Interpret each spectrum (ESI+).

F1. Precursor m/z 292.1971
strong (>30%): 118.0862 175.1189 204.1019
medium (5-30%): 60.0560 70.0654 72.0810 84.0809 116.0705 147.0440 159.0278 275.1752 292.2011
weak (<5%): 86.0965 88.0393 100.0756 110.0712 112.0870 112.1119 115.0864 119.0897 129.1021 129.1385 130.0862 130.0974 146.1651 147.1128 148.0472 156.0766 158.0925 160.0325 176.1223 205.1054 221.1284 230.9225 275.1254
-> Small ions: 84.0809 C5H10N+, 72.0810 C4H10N+, 70.0654 C4H8N+. No formula scored well. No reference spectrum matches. Retention 0.2 min.

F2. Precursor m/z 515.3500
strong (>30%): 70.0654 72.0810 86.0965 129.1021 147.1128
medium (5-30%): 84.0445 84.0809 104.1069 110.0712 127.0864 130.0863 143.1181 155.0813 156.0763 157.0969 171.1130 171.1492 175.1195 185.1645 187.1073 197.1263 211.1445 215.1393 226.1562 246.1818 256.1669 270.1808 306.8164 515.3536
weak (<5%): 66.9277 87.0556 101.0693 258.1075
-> Small ions: 171.1492 C9H19N2O+, 171.1130 C8H15N2O2+, 157.0969 C7H13N2O2+, 156.0763 C6H10N3O2+, 155.0813 C7H11N2O2+, 147.1128 C6H15N2O2+, 143.1181 C7H15N2O+, 130.0863 C6H12NO2+, 129.1021 C6H13N2O+, 127.0864 C6H11N2O+, 110.0712 C5H8N3+, 104.1069 C5H14NO+, 86.0965 C5H12N+, 84.0809 C5H10N+, 84.0445 C4H6NO+, 72.0810 C4H10N+, 70.0654 C4H8N+. Possible markers: 86.0965 (leucine or isoleucine immonium), 84.0809 (lysine or pipecolate immonium), 70.0654 (proline immonium). No formula scored well. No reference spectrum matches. Retention 0.5 min.

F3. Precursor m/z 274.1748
strong (>30%): 112.9997
medium (5-30%): 70.0655 [C4H8N+] 72.0811 [C4H10N+] 84.0445 [C4H6NO+] 84.0808 [C5H10N+] 86.0965 [C5H12N+] 109.0287 [C6H5O2+] 115.0866 [C5H11N2O+] 120.0808 [C8H10N+] 129.1017 [C6H13N2O+] 144.0657 [C6H10NO3+] 161.0917 [C6H13N2O3+] 175.1193
weak (<5%): 52.0669 55.0546 60.0448 60.0561 81.0338 [C5H5O+] 85.0284 85.0844 88.0397 110.0712 116.0709 121.0281 130.0496 [C5H8NO3+] 130.0642 130.0862 143.0807 157.0970 157.1335 167.0338 187.0856 204.1019 210.8854 257.1603 259.8079
-> C12H24N3O4+; most likely C12H23N3O4 as [M+H]+. No structure assigned. This scan alone may not settle the call. Confidence 0.82. Retention 0.5 min.
Candidates for C12H23N3O4 [M+H]+, with the chance of each: Ala-Ala-Ile, CCC(C)C(NC(=O)C(C)NC(=O)C(C)N)C(=O)O (10%); Gly-Val-Val, CC(C)C(NC(=O)C(NC(=O)CN)C(C)C)C(=O)O (10%); none of these (80%)

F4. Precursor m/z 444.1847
strong (>30%): 70.0654 [C4H8N+] 72.0810 [C4H10N+] 84.0808 [C5H10N+] 86.0965 [C5H12N+] 129.1020 [C6H13N2O+] 171.1488 [C9H19N2O+] 444.1855 [C19H27N5NaO6+ (precursor)]
medium (5-30%): 64.8906 84.0447 [C4H6NO+] 91.0206 101.0712 [C4H9N2O+] 102.0550 [C4H8NO2+] 110.0714 [C5H8N3+] 115.0868 [C5H11N2O+] 116.0704 [C5H10NO2+] 147.1126 [C6H15N2O2+] 173.1292 199.1431 199.1803 [C11H23N2O+] 215.1389 [C10H19N2O3+] 227.1031 [C10H15N2O4+] 244.1660 [C11H22N3O3+] 263.7997 316.1262 341.1602 [C18H21N4O3+] 347.2161 358.7059 387.1645 [C17H24N4NaO5+]
-> C19H27N5NaO6+; most likely C19H27N5O6 as [M+Na]+. No structure assigned. Class: Polypeptides. Confidence 0.88. Retention 0.6 min.

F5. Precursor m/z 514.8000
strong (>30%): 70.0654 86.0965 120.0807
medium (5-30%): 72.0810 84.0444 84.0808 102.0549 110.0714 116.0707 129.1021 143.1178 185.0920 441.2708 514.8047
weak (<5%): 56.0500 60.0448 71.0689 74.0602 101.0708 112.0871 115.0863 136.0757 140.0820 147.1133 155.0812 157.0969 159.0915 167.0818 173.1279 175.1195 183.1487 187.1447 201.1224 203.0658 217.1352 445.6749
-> Small ions: 143.1178 C7H15N2O+, 129.1021 C6H13N2O+, 120.0807 C8H10N+, 116.0707 C5H10NO2+, 110.0714 C5H8N3+, 102.0549 C4H8NO2+, 86.0965 C5H12N+, 84.0808 C5H10N+, 84.0444 C4H6NO+, 72.0810 C4H10N+, 70.0654 C4H8N+. Possible markers: 120.0807 (phenylalanine immonium), 86.0965 (leucine or isoleucine immonium), 84.0808 (lysine or pipecolate immonium). No formula scored well. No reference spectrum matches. Retention 3.0 min.

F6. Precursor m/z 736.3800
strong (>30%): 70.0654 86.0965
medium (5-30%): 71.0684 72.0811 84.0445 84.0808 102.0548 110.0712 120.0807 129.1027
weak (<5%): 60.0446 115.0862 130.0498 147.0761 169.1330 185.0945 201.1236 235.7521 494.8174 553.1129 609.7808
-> Small ions: 129.1027 C6H13N2O+, 120.0807 C8H10N+, 110.0712 C5H8N3+, 102.0548 C4H8NO2+, 86.0965 C5H12N+, 84.0808 C5H10N+, 84.0445 C4H6NO+, 72.0811 C4H10N+, 70.0654 C4H8N+. Possible markers: 86.0965 (leucine or isoleucine immonium), 84.0808 (lysine or pipecolate immonium), 84.0445 (glutamate or glutamine fragment). Ranked ion formulas (unconfirmed): C40H54N3O10+, score 0.09. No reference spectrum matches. Retention 3.3 min.

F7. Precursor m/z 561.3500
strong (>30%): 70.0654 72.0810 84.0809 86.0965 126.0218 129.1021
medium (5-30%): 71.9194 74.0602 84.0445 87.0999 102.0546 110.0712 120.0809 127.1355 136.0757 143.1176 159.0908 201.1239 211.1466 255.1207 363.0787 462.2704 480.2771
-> Small ions: 143.1176 C7H15N2O+, 136.0757 C8H10NO+, 129.1021 C6H13N2O+, 120.0809 C8H10N+, 110.0712 C5H8N3+, 102.0546 C4H8NO2+, 86.0965 C5H12N+, 84.0809 C5H10N+, 84.0445 C4H6NO+, 74.0602 C3H8NO+, 72.0810 C4H10N+, 70.0654 C4H8N+. Possible markers: 120.0809 (phenylalanine immonium), 110.0712 (histidine immonium), 86.0965 (leucine or isoleucine immonium). No formula scored well. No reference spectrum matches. Retention 3.7 min.

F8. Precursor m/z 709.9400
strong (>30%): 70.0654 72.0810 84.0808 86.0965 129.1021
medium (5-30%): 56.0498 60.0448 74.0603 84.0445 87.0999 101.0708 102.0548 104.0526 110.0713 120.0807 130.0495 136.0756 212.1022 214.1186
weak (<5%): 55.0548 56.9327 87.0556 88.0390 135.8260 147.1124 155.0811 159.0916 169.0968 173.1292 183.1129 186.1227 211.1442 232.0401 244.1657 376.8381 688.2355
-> Small ions: 136.0756 C8H10NO+, 130.0495 C5H8NO3+, 129.1021 C6H13N2O+, 120.0807 C8H10N+, 110.0713 C5H8N3+, 102.0548 C4H8NO2+, 101.0708 C4H9N2O+, 86.0965 C5H12N+, 84.0808 C5H10N+, 84.0445 C4H6NO+, 74.0603 C3H8NO+, 72.0810 C4H10N+, 70.0654 C4H8N+, 60.0448 C2H6NO+, 56.0498 C3H6N+. Possible markers: 120.0807 (phenylalanine immonium), 110.0713 (histidine immonium), 86.0965 (leucine or isoleucine immonium). No formula scored well. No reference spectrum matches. Retention 3.8 min.

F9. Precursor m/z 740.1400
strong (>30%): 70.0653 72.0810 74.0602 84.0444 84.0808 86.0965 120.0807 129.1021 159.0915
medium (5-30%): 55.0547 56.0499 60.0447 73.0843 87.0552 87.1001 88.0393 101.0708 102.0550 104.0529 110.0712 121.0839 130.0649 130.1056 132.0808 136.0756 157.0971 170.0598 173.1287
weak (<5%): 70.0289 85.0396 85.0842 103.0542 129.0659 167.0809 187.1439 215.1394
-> Small ions: 173.1287 C8H17N2O2+, 159.0915 C10H11N2+, 157.0971 C7H13N2O2+, 136.0756 C8H10NO+, 132.0808 C9H10N+, 130.0649 C9H8N+, 129.1021 C6H13N2O+, 120.0807 C8H10N+, 110.0712 C5H8N3+, 102.0550 C4H8NO2+, 101.0708 C4H9N2O+, 88.0393 C3H6NO2+, 87.0552 C3H7N2O+, 86.0965 C5H12N+, 84.0808 C5H10N+, 84.0444 C4H6NO+, 74.0602 C3H8NO+, 72.0810 C4H10N+, 70.0653 C4H8N+, 60.0447 C2H6NO+, 56.0499 C3H6N+, 55.0547 C4H7+. Possible markers: 159.0915 (tryptophan immonium), 136.0756 (tyrosine immonium), 130.0649 (indole methylene). No formula scored well. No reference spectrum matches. Retention 4.0 min.

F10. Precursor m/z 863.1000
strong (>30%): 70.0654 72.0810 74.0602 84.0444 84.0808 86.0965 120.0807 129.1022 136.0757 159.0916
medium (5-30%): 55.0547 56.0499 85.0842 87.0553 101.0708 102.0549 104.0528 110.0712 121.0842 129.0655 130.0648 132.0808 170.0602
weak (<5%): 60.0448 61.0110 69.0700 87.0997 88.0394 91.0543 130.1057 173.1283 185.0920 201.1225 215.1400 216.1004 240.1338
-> Small ions: 159.0916 C10H11N2+, 136.0757 C8H10NO+, 132.0808 C9H10N+, 130.0648 C9H8N+, 129.1022 C6H13N2O+, 129.0655 C5H9N2O2+, 120.0807 C8H10N+, 110.0712 C5H8N3+, 102.0549 C4H8NO2+, 101.0708 C4H9N2O+, 87.0553 C3H7N2O+, 86.0965 C5H12N+, 84.0808 C5H10N+, 84.0444 C4H6NO+, 74.0602 C3H8NO+, 72.0810 C4H10N+, 70.0654 C4H8N+, 56.0499 C3H6N+, 55.0547 C4H7+. Possible markers: 159.0916 (tryptophan immonium), 136.0757 (tyrosine immonium), 130.0648 (indole methylene). No formula scored well. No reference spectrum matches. Retention 4.0 min.

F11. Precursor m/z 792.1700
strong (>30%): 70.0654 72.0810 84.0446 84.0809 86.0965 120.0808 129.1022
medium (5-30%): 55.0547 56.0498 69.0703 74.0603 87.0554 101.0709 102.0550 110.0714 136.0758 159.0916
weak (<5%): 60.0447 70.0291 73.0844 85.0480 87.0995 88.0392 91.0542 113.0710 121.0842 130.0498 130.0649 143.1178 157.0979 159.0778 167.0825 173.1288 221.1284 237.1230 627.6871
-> Small ions: 159.0916 C10H11N2+, 136.0758 C8H10NO+, 129.1022 C6H13N2O+, 120.0808 C8H10N+, 110.0714 C5H8N3+, 102.0550 C4H8NO2+, 101.0709 C4H9N2O+, 87.0554 C3H7N2O+, 86.0965 C5H12N+, 84.0809 C5H10N+, 84.0446 C4H6NO+, 74.0603 C3H8NO+, 72.0810 C4H10N+, 70.0654 C4H8N+, 69.0703 C5H9+, 56.0498 C3H6N+, 55.0547 C4H7+. Possible markers: 136.0758 (tyrosine immonium), 120.0808 (phenylalanine immonium), 86.0965 (leucine or isoleucine immonium). No formula scored well. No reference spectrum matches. Retention 4.4 min.

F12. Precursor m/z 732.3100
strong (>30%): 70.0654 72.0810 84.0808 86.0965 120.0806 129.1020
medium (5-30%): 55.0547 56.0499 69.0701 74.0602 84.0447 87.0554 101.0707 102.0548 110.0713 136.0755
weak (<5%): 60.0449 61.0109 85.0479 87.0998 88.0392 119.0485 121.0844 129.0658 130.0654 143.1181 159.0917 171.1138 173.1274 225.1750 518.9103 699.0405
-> Small ions: 136.0755 C8H10NO+, 129.1020 C6H13N2O+, 120.0806 C8H10N+, 110.0713 C5H8N3+, 102.0548 C4H8NO2+, 101.0707 C4H9N2O+, 87.0554 C3H7N2O+, 86.0965 C5H12N+, 84.0808 C5H10N+, 84.0447 C4H6NO+, 74.0602 C3H8NO+, 72.0810 C4H10N+, 70.0654 C4H8N+, 69.0701 C5H9+, 56.0499 C3H6N+, 55.0547 C4H7+. Possible markers: 136.0755 (tyrosine immonium), 120.0806 (phenylalanine immonium), 110.0713 (histidine immonium). No formula scored well. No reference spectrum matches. Retention 4.8 min.

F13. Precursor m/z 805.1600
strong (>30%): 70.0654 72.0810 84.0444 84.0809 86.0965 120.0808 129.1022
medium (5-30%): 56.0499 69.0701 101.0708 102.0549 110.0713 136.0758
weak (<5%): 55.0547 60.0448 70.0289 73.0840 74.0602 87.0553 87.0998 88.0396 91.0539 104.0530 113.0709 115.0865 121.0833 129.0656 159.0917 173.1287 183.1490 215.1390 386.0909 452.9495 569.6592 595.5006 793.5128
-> Small ions: 136.0758 C8H10NO+, 129.1022 C6H13N2O+, 120.0808 C8H10N+, 110.0713 C5H8N3+, 102.0549 C4H8NO2+, 101.0708 C4H9N2O+, 86.0965 C5H12N+, 84.0809 C5H10N+, 84.0444 C4H6NO+, 72.0810 C4H10N+, 70.0654 C4H8N+, 69.0701 C5H9+, 56.0499 C3H6N+. Possible markers: 136.0758 (tyrosine immonium), 120.0808 (phenylalanine immonium), 110.0713 (histidine immonium). No formula scored well. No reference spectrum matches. Retention 4.9 min.

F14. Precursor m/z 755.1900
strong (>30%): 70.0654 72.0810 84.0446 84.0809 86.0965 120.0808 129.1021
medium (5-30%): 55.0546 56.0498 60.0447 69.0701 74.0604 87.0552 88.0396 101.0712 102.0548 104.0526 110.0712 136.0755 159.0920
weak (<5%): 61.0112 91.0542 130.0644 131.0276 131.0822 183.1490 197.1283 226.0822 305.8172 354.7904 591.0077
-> Small ions: 159.0920 C10H11N2+, 136.0755 C8H10NO+, 129.1021 C6H13N2O+, 120.0808 C8H10N+, 110.0712 C5H8N3+, 102.0548 C4H8NO2+, 101.0712 C4H9N2O+, 88.0396 C3H6NO2+, 87.0552 C3H7N2O+, 86.0965 C5H12N+, 84.0809 C5H10N+, 84.0446 C4H6NO+, 74.0604 C3H8NO+, 72.0810 C4H10N+, 70.0654 C4H8N+, 69.0701 C5H9+, 60.0447 C2H6NO+, 56.0498 C3H6N+, 55.0546 C4H7+. Possible markers: 136.0755 (tyrosine immonium), 120.0808 (phenylalanine immonium), 110.0712 (histidine immonium). No formula scored well. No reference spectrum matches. Retention 5.1 min.

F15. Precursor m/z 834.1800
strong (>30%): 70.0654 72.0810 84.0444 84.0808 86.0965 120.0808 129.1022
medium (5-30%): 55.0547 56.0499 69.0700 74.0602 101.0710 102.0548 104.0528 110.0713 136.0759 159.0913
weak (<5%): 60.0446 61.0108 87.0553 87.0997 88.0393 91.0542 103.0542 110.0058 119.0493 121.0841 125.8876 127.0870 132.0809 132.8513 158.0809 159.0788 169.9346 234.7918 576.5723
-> Small ions: 159.0913 C10H11N2+, 136.0759 C8H10NO+, 129.1022 C6H13N2O+, 120.0808 C8H10N+, 110.0713 C5H8N3+, 102.0548 C4H8NO2+, 101.0710 C4H9N2O+, 86.0965 C5H12N+, 84.0808 C5H10N+, 84.0444 C4H6NO+, 74.0602 C3H8NO+, 72.0810 C4H10N+, 70.0654 C4H8N+, 69.0700 C5H9+, 56.0499 C3H6N+, 55.0547 C4H7+. Possible markers: 159.0913 (tryptophan immonium), 136.0759 (tyrosine immonium), 120.0808 (phenylalanine immonium). No formula scored well. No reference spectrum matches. Retention 5.2 min.

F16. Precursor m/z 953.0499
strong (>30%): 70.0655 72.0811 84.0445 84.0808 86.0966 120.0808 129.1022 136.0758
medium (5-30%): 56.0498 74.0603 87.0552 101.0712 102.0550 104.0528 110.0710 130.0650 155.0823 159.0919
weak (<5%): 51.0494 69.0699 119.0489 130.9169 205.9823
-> Small ions: 159.0919 C10H11N2+, 136.0758 C8H10NO+, 130.0650 C9H8N+, 129.1022 C6H13N2O+, 120.0808 C8H10N+, 110.0710 C5H8N3+, 102.0550 C4H8NO2+, 101.0712 C4H9N2O+, 87.0552 C3H7N2O+, 86.0966 C5H12N+, 84.0808 C5H10N+, 84.0445 C4H6NO+, 74.0603 C3H8NO+, 72.0811 C4H10N+, 70.0655 C4H8N+, 56.0498 C3H6N+. Possible markers: 136.0758 (tyrosine immonium), 120.0808 (phenylalanine immonium), 86.0966 (leucine or isoleucine immonium). No formula scored well. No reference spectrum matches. Retention 5.5 min.

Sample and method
Source: Mus musculus
Mass spectrometer: Q Exactive
Material: duodenum
Extract: methanol-water (1:1)
Method: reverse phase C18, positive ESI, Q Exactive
Data set: ABX 3D Mouse Plates 1-16
